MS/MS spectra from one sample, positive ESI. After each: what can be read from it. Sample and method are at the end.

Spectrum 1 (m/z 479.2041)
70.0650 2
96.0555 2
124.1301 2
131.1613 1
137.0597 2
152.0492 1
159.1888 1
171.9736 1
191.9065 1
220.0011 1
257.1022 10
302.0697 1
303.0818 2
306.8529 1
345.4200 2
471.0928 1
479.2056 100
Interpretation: Low-mass fragments fit 96.0555 C4H6N3+, 70.0650 C4H8N+. No confident formula. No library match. Energy setting: 20.

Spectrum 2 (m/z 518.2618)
139.8388 4
191.0349 3
199.1840 5
201.9753 3
213.1235 7 C10H17N2O3+
276.0547 5
299.0617 6
310.1763 100 C15H24N3O4+
352.7069 5
499.9886 5
Interpretation: Tentative composition C25H36N5O7+. Energy setting: 20.

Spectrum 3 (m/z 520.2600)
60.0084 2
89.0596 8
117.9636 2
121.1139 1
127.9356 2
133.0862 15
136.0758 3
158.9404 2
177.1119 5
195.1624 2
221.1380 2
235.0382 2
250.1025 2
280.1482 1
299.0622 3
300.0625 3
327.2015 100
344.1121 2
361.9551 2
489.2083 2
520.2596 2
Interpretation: Low-mass fragments fit 133.0862 C6H13O3+, 89.0596 C4H9O2+. No confident formula. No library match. Energy setting: 20.

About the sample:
Species named by the depositors: Homo sapiens
Study: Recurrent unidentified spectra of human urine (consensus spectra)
